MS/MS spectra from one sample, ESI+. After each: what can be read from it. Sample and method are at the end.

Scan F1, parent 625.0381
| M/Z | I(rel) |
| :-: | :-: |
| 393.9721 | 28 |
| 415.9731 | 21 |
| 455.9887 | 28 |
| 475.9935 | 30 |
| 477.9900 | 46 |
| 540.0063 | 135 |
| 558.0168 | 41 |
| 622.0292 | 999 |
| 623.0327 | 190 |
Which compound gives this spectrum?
Likely inorganic or metal-containing ion. A better scan would help confirm this. (p = 0.78). RT = 0.2 min

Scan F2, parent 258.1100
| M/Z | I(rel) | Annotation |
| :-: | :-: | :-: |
| 86.0968 | 348 | C5H12N+ |
| 98.9838 | 168 | H4O4P+ |
| 100.9894 | 188 |  |
| 104.1068 | 443 | C5H14NO+ |
| 110.0693 | 107 |  |
| 124.9987 | 999 | C2H6O4P+ |
| 130.0518 | 162 |  |
| 140.0017 | 100 |  |
| 165.0340 | 69 |  |
| 166.0647 | 81 |  |
| 167.9963 | 90 |  |
| 169.0338 | 233 |  |
| 175.0318 | 133 |  |
| 184.0735 | 485 | C5H15NO4P+ (loss of C3H6O2) |
Best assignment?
The ion is C8H21NO6P+. Likely class: Glycerophospholipids. A better scan would help confirm this. (p = 0.94). RT = 0.3 min

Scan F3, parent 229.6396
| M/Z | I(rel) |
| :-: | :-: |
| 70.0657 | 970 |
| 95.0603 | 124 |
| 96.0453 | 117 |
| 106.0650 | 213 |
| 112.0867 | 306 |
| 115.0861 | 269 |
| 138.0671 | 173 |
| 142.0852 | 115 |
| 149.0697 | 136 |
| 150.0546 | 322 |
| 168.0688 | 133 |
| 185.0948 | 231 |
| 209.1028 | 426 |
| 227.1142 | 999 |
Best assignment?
Unassigned. RT = 0.4 min

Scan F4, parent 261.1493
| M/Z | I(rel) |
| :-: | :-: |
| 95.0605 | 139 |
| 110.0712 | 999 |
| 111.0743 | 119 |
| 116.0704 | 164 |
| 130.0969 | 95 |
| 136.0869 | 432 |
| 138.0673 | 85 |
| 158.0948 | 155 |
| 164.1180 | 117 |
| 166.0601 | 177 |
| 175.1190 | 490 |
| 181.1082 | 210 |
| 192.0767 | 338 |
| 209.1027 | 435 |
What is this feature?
Fragments with one fitting formula: 130.0969 C5H12N3O+, 110.0712 C5H8N3+, 95.0605 C5H7N2+. Often a marker: 110.0712 (histidine immonium); isomers are possible. RT = 1.9 min

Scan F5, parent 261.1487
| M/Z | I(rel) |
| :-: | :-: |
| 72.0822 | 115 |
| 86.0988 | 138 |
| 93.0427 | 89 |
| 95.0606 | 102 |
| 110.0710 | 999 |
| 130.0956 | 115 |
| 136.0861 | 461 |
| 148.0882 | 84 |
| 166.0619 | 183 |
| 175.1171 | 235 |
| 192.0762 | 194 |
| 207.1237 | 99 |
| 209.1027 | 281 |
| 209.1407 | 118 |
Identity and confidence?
Fragments with one fitting formula: 110.0710 C5H8N3+, 95.0606 C5H7N2+. Often a marker: 110.0710 (histidine immonium); isomers are possible. RT = 2.4 min

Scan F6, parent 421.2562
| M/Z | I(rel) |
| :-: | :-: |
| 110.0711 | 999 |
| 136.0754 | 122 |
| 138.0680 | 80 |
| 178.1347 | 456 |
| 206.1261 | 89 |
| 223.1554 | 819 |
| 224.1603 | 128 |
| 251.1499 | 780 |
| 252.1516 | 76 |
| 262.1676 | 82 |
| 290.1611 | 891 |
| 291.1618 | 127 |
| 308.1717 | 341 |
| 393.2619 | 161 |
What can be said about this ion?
Neutral losses: CO to 393.2619. Fragments with one fitting formula: 136.0754 C8H10NO+, 110.0711 C5H8N3+. Often a marker: 110.0711 (histidine immonium); isomers are possible. Formula candidates: C20H33N6O4+ (score 0.10, explains 91%). RT = 3.2 min

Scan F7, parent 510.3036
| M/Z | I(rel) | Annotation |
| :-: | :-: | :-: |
| 110.0712 | 749 | C5H8N3+ |
| 138.0665 | 85 | C6H8N3O+ |
| 171.1129 | 69 | C8H15N2O2+ |
| 178.1337 | 250 | C10H16N3+ |
| 206.1277 | 59 |  |
| 223.1550 | 999 | C11H19N4O+ |
| 224.1581 | 135 |  |
| 251.1501 | 717 | C12H19N4O2+ |
| 252.1530 | 91 |  |
| 290.1617 | 212 | C14H20N5O2+ |
| 308.1719 | 148 | C14H22N5O3+ |
| 393.2588 | 57 | C19H33N6O3+ |
| 421.2558 | 86 | C20H33N6O4+ (loss of C3H7NO2) |
| 510.3034 | 270 | C23H40N7O6+ precursor |
Identity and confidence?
Tentatively CC(C)CC(NC(=O)CNC(=O)C(CC(C)C)NC(=O)C(N)Cc1cnc[nH]1)C(=O)NC(C)C(=O)O or a related isomer (C23H39N7O6, [M+H]+). Likely class: Polypeptides. (p = 0.52). RT = 3.2 min.
Candidates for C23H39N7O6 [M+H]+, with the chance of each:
- CC(C)CC(NC(=O)CNC(=O)C(CC(C)C)NC(=O)C(N)Cc1cnc[nH]1)C(=O)NC(C)C(=O)O (0.32)
- CCC(C)C(NC(=O)C(N)Cc1cnc[nH]1)C(=O)NCC(=O)NC(CC(C)C)C(=O)NC(C)C(=O)O (in silico) (0.03)
- none of these (0.65)

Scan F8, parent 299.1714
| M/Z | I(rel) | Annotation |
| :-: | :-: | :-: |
| 86.0962 | 130 | C5H12N+ |
| 110.0716 | 538 | C5H8N3+ |
| 122.0704 | 80 | C6H8N3+ |
| 138.0663 | 72 | C6H8N3O+ |
| 152.0820 | 205 | C7H10N3O+ |
| 166.0601 | 169 | C7H8N3O2+ |
| 167.0926 | 230 | C7H11N4O+ |
| 179.0929 | 148 | C8H11N4O+ |
| 195.0878 | 120 | C8H11N4O2+ |
| 197.1028 | 368 | C8H13N4O2+ |
| 207.0865 | 92 |  |
| 208.0714 | 319 |  |
| 225.0980 | 999 | C9H13N4O3+ (loss of C4H10O) |
| 226.1012 | 110 |  |
Best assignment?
Best ion formula, uncertain: C13H23N4O4+. (p = 0.75). RT = 3.3 min

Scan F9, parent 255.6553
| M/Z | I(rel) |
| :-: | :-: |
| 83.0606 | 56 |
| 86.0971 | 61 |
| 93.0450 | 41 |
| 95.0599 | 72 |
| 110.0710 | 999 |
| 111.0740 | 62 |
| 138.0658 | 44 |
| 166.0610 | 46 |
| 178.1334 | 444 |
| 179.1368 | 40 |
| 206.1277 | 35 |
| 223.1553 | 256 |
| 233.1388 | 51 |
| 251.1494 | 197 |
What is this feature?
Unknown. RT = 3.3 min

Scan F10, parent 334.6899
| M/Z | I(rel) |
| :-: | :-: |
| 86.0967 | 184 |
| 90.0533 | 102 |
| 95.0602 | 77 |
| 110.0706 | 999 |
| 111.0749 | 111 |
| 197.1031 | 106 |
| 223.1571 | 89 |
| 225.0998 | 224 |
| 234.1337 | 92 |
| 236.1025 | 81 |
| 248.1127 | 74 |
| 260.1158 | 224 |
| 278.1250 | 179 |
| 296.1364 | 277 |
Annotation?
Fragments with one fitting formula: 110.0706 C5H8N3+, 95.0602 C5H7N2+, 86.0967 C5H12N+. Often a marker: 110.0706 (histidine immonium), 86.0967 (leucine or isoleucine immonium); isomers are possible. RT = 3.3 min

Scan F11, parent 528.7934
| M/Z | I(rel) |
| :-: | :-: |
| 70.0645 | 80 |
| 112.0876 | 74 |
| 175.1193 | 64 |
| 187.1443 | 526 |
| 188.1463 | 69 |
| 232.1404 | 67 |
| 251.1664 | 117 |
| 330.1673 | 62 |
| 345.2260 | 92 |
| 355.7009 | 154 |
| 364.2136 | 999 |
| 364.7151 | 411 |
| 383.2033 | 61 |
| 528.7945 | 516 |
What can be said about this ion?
Fragments with one fitting formula: 70.0645 C4H8N+. RT = 3.4 min

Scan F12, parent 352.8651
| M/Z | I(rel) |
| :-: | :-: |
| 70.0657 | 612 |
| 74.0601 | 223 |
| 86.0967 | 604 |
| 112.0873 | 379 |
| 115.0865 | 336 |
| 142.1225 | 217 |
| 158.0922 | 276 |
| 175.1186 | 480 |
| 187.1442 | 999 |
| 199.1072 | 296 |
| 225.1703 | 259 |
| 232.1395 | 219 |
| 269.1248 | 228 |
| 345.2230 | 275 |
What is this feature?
Fragments with one fitting formula: 142.1225 C8H16NO+, 115.0865 C5H11N2O+, 86.0967 C5H12N+, 74.0601 C3H8NO+, 70.0657 C4H8N+. Often a marker: 86.0967 (leucine or isoleucine immonium), 70.0657 (proline immonium); isomers are possible. RT = 3.4 min

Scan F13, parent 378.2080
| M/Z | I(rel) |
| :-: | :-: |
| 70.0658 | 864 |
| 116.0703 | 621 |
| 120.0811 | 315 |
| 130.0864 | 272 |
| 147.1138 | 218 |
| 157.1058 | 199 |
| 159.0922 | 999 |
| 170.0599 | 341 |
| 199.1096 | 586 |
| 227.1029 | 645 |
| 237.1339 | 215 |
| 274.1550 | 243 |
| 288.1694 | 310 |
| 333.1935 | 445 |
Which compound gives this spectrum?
Fragments with one fitting formula: 159.0922 C10H11N2+, 130.0864 C6H12NO2+, 120.0811 C8H10N+, 116.0703 C5H10NO2+. Often a marker: 159.0922 (tryptophan immonium), 120.0811 (phenylalanine immonium); isomers are possible. RT = 3.4 min

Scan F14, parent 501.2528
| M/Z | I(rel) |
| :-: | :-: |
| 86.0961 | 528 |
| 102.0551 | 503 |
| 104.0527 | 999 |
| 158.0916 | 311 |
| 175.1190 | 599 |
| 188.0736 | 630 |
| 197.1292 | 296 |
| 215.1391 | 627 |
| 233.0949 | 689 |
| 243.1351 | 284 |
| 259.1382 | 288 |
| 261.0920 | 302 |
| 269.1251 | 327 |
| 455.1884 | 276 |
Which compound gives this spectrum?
Fragments with one fitting formula: 158.0916 C6H12N3O2+, 102.0551 C4H8NO2+, 86.0961 C5H12N+. Often a marker: 86.0961 (leucine or isoleucine immonium); isomers are possible. RT = 3.4 min

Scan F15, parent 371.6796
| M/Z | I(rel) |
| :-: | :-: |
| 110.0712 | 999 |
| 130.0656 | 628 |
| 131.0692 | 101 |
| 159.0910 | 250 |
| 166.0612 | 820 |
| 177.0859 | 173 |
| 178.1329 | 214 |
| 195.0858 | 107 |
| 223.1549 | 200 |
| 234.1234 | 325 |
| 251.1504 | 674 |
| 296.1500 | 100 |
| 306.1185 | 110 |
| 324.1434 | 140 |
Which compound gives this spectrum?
Fragments with one fitting formula: 159.0910 C10H11N2+, 130.0656 C9H8N+, 110.0712 C5H8N3+. Often a marker: 159.0910 (tryptophan immonium), 130.0656 (indole methylene), 110.0712 (histidine immonium); isomers are possible. RT = 3.4 min

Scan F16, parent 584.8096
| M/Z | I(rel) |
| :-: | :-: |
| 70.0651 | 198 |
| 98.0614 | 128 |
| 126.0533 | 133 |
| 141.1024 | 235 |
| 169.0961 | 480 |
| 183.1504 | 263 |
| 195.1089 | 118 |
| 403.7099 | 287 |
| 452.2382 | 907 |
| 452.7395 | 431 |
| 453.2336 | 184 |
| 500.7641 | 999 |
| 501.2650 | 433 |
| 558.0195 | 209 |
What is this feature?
Fragments with one fitting formula: 141.1024 C7H13N2O+, 70.0651 C4H8N+. Often a marker: 70.0651 (proline immonium); isomers are possible. RT = 3.4 min

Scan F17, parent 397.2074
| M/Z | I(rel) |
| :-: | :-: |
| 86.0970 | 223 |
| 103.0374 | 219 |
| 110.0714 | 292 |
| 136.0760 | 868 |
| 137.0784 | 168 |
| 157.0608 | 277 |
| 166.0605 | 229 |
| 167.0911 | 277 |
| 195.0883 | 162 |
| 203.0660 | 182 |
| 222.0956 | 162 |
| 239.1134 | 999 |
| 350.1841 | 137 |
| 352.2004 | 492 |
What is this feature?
Fragments with one fitting formula: 157.0608 C6H9N2O3+, 136.0760 C8H10NO+, 86.0970 C5H12N+. Often a marker: 136.0760 (tyrosine immonium), 86.0970 (leucine or isoleucine immonium); isomers are possible. Formula candidates: C18H29N4O6+ (score 0.08, explains 92%). RT = 3.5 min

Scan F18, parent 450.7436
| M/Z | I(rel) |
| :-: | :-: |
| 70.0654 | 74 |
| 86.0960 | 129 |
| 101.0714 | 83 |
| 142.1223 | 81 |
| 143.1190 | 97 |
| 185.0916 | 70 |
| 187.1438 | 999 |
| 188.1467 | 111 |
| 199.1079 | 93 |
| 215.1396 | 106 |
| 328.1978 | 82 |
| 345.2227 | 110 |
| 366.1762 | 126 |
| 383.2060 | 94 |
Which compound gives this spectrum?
Fragments with one fitting formula: 101.0714 C4H9N2O+, 86.0960 C5H12N+, 70.0654 C4H8N+. RT = 3.5 min

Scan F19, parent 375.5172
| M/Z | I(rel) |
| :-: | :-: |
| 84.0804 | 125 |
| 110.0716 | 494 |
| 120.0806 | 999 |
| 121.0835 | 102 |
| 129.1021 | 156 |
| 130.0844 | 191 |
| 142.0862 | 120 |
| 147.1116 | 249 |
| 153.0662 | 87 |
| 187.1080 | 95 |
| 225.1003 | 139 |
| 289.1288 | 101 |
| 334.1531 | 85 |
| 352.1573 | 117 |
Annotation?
Fragments with one fitting formula: 153.0662 C7H9N2O2+, 142.0862 C7H12NO2+, 129.1021 C6H13N2O+, 120.0806 C8H10N+, 84.0804 C5H10N+. Often a marker: 120.0806 (phenylalanine immonium); isomers are possible. RT = 3.5 min

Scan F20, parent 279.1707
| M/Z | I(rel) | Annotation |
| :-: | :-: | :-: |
| 84.9610 | 41 |  |
| 86.0962 | 410 | C5H12N+ |
| 87.0994 | 34 |  |
| 93.0720 | 43 |  |
| 103.0544 | 67 | C8H7+ |
| 120.0805 | 999 | C8H10N+ |
| 121.0837 | 136 |  |
| 131.0015 | 26 |  |
| 131.0503 | 27 |  |
| 149.0113 | 40 |  |
| 166.0869 | 118 | C9H12NO2+ |
| 180.0234 | 28 |  |
| 233.1321 | 45 |  |
Identity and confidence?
Tentatively H-Phe-Leu-OH, CC(C)CC(NC(=O)C(N)Cc1ccccc1)C(=O)O or a related isomer (C15H22N2O3, [M+H]+). Likely class: Carboxylic acids and derivatives. (p = 0.54). RT = 3.6 min

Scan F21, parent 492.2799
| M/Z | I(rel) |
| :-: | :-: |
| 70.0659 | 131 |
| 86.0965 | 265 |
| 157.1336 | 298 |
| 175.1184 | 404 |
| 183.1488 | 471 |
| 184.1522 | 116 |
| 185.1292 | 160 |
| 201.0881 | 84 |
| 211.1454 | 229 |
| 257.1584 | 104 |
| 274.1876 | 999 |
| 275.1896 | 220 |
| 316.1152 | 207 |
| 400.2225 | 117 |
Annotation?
Fragments with one fitting formula: 157.1336 C8H17N2O+, 86.0965 C5H12N+. Often a marker: 86.0965 (leucine or isoleucine immonium); isomers are possible. RT = 3.6 min

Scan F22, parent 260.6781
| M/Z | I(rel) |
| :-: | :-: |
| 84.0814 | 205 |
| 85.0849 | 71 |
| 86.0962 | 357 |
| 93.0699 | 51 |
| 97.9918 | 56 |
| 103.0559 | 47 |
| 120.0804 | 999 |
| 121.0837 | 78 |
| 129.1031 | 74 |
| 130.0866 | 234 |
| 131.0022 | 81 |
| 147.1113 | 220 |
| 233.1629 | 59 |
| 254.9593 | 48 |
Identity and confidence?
Unassigned. RT = 3.6 min

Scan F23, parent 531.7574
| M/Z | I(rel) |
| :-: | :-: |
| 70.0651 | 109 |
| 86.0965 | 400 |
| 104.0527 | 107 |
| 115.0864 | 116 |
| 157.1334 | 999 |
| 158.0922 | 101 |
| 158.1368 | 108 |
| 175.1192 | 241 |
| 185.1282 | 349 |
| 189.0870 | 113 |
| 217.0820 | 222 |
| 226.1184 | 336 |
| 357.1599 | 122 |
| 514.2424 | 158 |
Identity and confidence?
Fragments with one fitting formula: 158.0922 C6H12N3O2+, 157.1334 C8H17N2O+, 115.0864 C5H11N2O+, 86.0965 C5H12N+, 70.0651 C4H8N+. Often a marker: 86.0965 (leucine or isoleucine immonium); isomers are possible. RT = 3.7 min

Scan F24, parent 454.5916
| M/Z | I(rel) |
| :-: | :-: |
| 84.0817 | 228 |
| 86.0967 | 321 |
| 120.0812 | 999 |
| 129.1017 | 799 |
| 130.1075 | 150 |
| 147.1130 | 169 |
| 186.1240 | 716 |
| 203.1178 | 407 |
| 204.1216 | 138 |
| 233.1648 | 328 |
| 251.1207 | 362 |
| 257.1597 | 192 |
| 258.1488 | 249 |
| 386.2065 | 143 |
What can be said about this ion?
Fragments with one fitting formula: 147.1130 C6H15N2O2+, 120.0812 C8H10N+, 86.0967 C5H12N+. Often a marker: 120.0812 (phenylalanine immonium), 86.0967 (leucine or isoleucine immonium); isomers are possible. RT = 3.7 min

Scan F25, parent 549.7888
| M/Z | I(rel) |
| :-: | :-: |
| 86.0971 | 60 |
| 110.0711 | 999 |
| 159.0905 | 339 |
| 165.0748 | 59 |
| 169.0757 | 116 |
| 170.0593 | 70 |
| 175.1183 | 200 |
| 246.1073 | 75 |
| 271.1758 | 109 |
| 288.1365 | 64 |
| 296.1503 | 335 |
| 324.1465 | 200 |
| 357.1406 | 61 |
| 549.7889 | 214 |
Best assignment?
Fragments with one fitting formula: 110.0711 C5H8N3+, 86.0971 C5H12N+. Often a marker: 110.0711 (histidine immonium); isomers are possible. RT = 3.7 min

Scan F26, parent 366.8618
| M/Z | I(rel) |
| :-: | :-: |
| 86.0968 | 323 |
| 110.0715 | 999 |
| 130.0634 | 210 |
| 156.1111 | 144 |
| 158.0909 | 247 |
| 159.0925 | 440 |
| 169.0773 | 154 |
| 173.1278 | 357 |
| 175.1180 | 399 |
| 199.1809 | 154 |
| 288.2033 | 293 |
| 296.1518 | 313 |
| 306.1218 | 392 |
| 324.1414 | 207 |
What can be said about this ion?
Fragments with one fitting formula: 86.0968 C5H12N+. Often a marker: 86.0968 (leucine or isoleucine immonium); isomers are possible. RT = 3.7 min

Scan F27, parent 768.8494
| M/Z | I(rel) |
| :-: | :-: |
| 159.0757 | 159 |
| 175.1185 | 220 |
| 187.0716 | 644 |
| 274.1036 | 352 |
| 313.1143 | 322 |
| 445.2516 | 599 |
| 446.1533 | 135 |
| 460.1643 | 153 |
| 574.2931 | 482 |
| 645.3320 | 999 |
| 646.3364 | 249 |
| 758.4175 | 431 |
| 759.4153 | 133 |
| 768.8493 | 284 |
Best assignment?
Fragments with one fitting formula: 159.0757 C6H11N2O3+. RT = 3.7 min

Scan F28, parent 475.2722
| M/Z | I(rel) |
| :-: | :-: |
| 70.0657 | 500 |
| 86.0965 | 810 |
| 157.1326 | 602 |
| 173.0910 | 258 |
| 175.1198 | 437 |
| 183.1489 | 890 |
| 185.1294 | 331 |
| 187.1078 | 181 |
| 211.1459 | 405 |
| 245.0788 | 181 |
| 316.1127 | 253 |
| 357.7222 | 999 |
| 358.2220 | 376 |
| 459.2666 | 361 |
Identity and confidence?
Fragments with one fitting formula: 86.0965 C5H12N+, 70.0657 C4H8N+. Often a marker: 86.0965 (leucine or isoleucine immonium), 70.0657 (proline immonium); isomers are possible. RT = 3.7 min

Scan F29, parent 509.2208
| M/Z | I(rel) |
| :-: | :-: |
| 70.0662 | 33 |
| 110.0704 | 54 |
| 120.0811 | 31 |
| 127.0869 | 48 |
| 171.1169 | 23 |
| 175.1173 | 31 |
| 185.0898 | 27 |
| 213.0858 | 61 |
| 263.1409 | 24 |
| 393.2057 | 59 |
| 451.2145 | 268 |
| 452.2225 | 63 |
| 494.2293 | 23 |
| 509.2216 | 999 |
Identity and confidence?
Fragments with one fitting formula: 171.1169 C13H15+, 127.0869 C6H11N2O+, 120.0811 C8H10N+. RT = 3.8 min

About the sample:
Sample origin: Homo sapiens
MS platform: maXis
Study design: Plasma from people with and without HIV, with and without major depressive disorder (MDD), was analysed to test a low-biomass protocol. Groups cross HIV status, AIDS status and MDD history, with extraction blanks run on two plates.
Sample metadata: material: blood plasma; clinical group: HIV-, Lifetime MDD
Data set: HNRC Plasma Samples - HIV+ and Control Patients - U19
Keywords: U19, HIV, Depression, Human, Plasma, HNRC
MassIVE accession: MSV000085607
